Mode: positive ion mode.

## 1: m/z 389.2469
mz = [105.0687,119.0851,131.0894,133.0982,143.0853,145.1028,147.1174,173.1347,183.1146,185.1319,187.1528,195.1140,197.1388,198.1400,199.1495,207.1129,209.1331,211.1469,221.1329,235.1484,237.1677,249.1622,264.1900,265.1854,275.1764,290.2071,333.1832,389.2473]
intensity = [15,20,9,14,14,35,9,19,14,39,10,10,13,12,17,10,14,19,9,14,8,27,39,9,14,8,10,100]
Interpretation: Neutral losses: C4H8 to 333.1832. By mass alone: 143.0853 C11H11+, 119.0851 C9H11+. It comes off at 284 s.

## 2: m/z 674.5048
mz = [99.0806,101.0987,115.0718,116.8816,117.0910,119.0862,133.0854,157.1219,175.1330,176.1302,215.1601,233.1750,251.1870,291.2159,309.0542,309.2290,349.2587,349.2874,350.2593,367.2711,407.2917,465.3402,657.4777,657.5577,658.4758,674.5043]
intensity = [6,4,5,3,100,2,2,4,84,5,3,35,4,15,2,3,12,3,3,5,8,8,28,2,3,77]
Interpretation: [M+NH4]+ of C33H68O12; a weak lead is PPG (11), CC(O)COC(C)COC(C)COC(C)COC(C)COC(C)COC(C)COC(C)COC(C)COC(C)COC(C)CO or something close to it. It comes off at 285 s.
Ranked candidates for C33H68O12 [M+NH4]+: 36% PPG (11), CC(O)COC(C)COC(C)COC(C)COC(C)COC(C)COC(C)COC(C)COC(C)COC(C)COC(C)CO | 64% other
Peaks: 99.0806 = C6H11O+ | 117.0910 = C6H13O2+ | 157.1219 = C9H17O2+ | 175.1330 = C9H19O3+ | 233.1750 = C12H25O4+ | 291.2159 = C15H31O5+ | 349.2587 = C18H37O6+ | 657.4777 = C33H69O12+ (loss of NH3) | 674.5043 = C33H72NO12+ precursor

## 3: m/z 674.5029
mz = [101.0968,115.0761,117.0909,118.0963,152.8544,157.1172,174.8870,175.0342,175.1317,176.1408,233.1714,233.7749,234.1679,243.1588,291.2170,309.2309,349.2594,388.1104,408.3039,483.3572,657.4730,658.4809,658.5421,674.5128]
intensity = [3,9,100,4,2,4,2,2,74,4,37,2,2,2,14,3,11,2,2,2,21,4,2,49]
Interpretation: [M+NH4]+ of C33H68O12; a weak lead is PPG (11), CC(O)COC(C)COC(C)COC(C)COC(C)COC(C)COC(C)COC(C)COC(C)COC(C)COC(C)CO or something close to it. It comes off at 285 s.
Ranked candidates for C33H68O12 [M+NH4]+: 35% PPG (11), CC(O)COC(C)COC(C)COC(C)COC(C)COC(C)COC(C)COC(C)COC(C)COC(C)COC(C)CO | 65% other
Peaks: 117.0909 = C6H13O2+ | 175.1317 = C9H19O3+ | 291.2170 = C18H29NO2+• | 349.2594 = C21H35NO3+• | 657.4730 = C33H69O12+ (loss of NH3)

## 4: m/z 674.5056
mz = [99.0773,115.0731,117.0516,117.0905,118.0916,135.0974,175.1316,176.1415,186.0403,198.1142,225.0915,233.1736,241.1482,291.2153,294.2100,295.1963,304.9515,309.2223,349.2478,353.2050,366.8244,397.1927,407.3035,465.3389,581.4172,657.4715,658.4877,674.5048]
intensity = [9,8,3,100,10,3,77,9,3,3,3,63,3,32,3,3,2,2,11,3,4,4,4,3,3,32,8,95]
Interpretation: [M+NH4]+ of C33H68O12; best candidate, uncertain: PPG (11), CC(O)COC(C)COC(C)COC(C)COC(C)COC(C)COC(C)COC(C)COC(C)COC(C)COC(C)CO. This scan alone may not settle the call. It comes off at 286 s.
Ranked candidates for C33H68O12 [M+NH4]+: 66% PPG (11), CC(O)COC(C)COC(C)COC(C)COC(C)COC(C)COC(C)COC(C)COC(C)COC(C)COC(C)CO | 34% other
Peaks: 117.0905 = C6H13O2+ | 175.1316 = C9H19O3+ | 233.1736 = C12H25O4+ | 291.2153 = C15H31O5+ | 674.5048 = C33H72NO12+ precursor

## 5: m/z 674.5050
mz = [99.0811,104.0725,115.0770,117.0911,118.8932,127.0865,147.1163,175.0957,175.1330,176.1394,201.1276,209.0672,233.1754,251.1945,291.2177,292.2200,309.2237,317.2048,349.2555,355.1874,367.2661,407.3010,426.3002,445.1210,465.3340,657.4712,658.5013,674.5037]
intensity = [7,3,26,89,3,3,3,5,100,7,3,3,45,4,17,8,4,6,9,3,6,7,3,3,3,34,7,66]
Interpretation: [M+NH4]+ of C33H68O12; a weak lead is PPG (11), CC(O)COC(C)COC(C)COC(C)COC(C)COC(C)COC(C)COC(C)COC(C)COC(C)COC(C)CO or something close to it. It comes off at 287 s.
Ranked candidates for C33H68O12 [M+NH4]+: 35% PPG (11), CC(O)COC(C)COC(C)COC(C)COC(C)COC(C)COC(C)COC(C)COC(C)COC(C)COC(C)CO | 65% other
Peaks: 117.0911 = C6H13O2+ | 175.0957 = C8H15O4+ | 175.1330 = C9H19O3+ | 291.2177 = C18H29NO2+• | 367.2661 = C18H39O7+ | 674.5037 = C33H72NO12+ precursor

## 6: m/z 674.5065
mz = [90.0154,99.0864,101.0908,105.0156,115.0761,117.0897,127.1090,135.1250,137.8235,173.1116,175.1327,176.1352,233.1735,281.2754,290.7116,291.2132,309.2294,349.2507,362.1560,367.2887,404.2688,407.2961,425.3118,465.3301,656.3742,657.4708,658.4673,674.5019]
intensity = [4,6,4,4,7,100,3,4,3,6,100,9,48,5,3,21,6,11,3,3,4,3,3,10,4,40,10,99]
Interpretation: [M+NH4]+ of C33H68O12; best candidate, uncertain: PPG (11), CC(O)COC(C)COC(C)COC(C)COC(C)COC(C)COC(C)COC(C)COC(C)COC(C)COC(C)CO. This scan alone may not settle the call. It comes off at 287 s.
Ranked candidates for C33H68O12 [M+NH4]+: 65% PPG (11), CC(O)COC(C)COC(C)COC(C)COC(C)COC(C)COC(C)COC(C)COC(C)COC(C)COC(C)CO | 35% other
Peaks: 117.0897 = C6H13O2+ | 175.1327 = C9H19O3+ | 233.1735 = C12H25O4+ | 349.2507 = C25H33O+ | 674.5019 = C33H72NO12+ precursor

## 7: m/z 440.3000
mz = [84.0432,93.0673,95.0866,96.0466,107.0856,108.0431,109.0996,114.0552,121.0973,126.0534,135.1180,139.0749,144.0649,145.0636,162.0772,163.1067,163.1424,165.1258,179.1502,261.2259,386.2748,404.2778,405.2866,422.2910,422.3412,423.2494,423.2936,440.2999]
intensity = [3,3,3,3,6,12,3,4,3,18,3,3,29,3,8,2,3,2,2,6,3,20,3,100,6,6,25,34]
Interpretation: Ion formula C24H42NO6+; adduct and structure open. This scan alone may not settle the call. It comes off at 288 s.

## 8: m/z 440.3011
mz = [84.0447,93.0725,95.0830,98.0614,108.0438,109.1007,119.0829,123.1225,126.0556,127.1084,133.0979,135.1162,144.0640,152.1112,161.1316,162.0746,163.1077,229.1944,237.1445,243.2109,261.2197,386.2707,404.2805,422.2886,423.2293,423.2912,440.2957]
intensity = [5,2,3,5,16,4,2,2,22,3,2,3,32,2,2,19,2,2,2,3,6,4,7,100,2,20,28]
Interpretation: Neutral losses: H2O to 422.2886. By mass alone: 84.0447 C4H6NO+. It comes off at 289 s.

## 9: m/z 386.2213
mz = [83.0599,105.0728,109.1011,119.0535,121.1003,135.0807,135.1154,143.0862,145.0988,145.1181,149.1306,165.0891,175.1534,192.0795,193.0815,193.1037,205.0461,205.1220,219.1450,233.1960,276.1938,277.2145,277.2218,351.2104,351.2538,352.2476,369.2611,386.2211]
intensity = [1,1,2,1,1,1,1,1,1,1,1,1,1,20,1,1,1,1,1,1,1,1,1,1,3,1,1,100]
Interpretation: Likely formula C25H27N3O ([M+H]+, ion C25H28N3O+). It comes off at 289 s.
Ranked candidates for C25H27N3O [M+H]+: 45% CCCCC1=NC2(CCCC2)C(=O)N1Cc1ccc(-c2ccccc2C#N)cc1 | 3% CCCCc1nc(CCC)cc(=O)n1Cc1ccc(-c2ccccc2C#N)cc1 | 52% other
Peaks: 109.1011 = C8H13+ | 135.0807 = C9H11O+ | 192.0795 = C14H10N+ | 386.2211 = C25H28N3O+ precursor

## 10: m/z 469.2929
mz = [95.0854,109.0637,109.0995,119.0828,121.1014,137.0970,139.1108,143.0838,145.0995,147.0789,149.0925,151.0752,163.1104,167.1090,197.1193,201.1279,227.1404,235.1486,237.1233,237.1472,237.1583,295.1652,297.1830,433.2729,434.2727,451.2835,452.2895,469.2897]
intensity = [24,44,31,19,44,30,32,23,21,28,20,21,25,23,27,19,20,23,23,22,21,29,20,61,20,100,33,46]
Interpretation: Tentative composition C29H41O5+. It comes off at 304 s.

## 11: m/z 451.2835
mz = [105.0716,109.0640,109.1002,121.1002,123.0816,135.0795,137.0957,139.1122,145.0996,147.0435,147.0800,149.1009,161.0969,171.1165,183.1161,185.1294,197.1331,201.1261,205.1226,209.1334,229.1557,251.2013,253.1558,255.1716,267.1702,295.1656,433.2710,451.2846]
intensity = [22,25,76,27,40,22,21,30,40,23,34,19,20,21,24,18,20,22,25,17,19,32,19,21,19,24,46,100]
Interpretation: Ion formula C29H39O4+; adduct and structure open. It comes off at 305 s.

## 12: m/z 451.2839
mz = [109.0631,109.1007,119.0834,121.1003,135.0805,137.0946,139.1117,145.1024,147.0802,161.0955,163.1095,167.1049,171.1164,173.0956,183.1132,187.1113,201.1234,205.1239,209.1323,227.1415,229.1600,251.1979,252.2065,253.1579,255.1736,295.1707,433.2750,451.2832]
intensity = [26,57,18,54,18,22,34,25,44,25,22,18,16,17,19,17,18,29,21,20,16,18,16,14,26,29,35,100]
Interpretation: By mass alone: 171.1164 C13H15+, 139.1117 C9H15O+, 135.0805 C9H11O+, 109.1007 C8H13+. It comes off at 307 s.

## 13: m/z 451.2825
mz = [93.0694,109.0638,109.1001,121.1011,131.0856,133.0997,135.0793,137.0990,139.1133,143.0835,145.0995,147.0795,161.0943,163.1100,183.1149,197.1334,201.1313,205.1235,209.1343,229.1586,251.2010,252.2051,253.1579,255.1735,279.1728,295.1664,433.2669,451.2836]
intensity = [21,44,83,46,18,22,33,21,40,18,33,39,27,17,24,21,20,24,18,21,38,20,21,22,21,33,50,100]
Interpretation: By mass alone: 131.0856 C10H11+, 109.1001 C8H13+, 93.0694 C7H9+. It comes off at 307 s.

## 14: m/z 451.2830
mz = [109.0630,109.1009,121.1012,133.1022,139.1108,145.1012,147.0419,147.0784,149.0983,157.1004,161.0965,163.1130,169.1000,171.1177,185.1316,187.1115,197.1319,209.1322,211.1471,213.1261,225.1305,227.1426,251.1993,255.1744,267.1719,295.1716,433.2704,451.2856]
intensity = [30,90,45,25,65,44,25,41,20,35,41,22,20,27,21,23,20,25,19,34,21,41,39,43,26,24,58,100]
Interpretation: By mass alone: 169.1000 C13H13+, 157.1004 C12H13+, 145.1012 C11H13+, 109.1009 C8H13+. It comes off at 309 s.

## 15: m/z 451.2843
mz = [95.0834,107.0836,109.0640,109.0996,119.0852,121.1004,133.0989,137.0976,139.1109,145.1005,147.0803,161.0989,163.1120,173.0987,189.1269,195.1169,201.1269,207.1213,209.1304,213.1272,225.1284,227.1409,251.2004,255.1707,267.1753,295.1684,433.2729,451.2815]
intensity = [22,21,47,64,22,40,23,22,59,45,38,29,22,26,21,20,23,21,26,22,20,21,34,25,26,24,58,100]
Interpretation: Ion formula C29H39O4+; adduct and structure open. It comes off at 309 s.
Peaks: 109.0640 = C7H9O+ | 119.0852 = C9H11+ | 139.1109 = C9H15O+ | 145.1005 = C11H13+ | 147.0803 = C10H11O+ | 163.1120 = C11H15O+ | 189.1269 = C13H17O+ | 195.1169 = C15H15+ | 201.1269 = C14H17O+ | 213.1272 = C15H17O+ | 251.2004 = C16H27O2+ | 295.1684 = C20H23O2+ | 433.2729 = C29H37O3+ (loss of H2O) | 451.2815 = C29H39O4+ precursor

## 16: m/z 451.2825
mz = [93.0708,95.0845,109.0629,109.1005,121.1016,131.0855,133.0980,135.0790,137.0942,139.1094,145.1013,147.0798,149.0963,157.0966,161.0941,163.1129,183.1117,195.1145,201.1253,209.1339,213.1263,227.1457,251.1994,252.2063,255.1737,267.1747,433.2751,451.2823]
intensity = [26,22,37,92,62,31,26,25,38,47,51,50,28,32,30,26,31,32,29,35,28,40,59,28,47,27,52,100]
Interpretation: By mass alone: 157.0966 C7H13N2O2+, 149.0963 C10H13O+, 145.1013 C11H13+, 131.0855 C10H11+, 109.1005 C8H13+, 95.0845 C7H11+. It comes off at 310 s.

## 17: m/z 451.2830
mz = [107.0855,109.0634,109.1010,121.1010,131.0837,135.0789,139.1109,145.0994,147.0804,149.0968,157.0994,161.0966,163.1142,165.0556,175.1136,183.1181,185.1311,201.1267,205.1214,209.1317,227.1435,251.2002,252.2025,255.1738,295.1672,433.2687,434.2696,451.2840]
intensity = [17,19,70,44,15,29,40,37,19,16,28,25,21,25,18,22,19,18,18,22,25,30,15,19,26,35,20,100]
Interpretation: By mass alone: 109.1010 C8H13+, 107.0855 C8H11+. It comes off at 312 s.

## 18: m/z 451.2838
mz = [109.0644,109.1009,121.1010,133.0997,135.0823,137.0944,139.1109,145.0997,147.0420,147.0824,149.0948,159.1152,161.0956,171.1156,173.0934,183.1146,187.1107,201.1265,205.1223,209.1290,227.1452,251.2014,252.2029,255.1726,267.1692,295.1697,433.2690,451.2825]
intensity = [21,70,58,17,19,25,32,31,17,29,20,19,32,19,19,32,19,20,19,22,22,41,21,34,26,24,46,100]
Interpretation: By mass alone: 171.1156 C13H15+, 109.1009 C8H13+, 109.0644 C7H9O+. It comes off at 312 s.

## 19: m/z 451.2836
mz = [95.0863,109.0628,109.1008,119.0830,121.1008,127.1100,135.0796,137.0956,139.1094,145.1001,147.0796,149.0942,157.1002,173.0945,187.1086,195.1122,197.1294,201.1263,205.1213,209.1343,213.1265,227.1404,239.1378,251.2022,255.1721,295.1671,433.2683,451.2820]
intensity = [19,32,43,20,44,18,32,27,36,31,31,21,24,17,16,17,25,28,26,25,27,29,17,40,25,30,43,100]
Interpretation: Ion formula C29H39O4+; adduct and structure open. It comes off at 313 s.

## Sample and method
Source given for the study: eudicotyledons
Acquired on: Maxis II q-TOF
Preparation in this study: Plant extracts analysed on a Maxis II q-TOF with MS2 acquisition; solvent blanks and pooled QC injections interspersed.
Title: Various plant parts
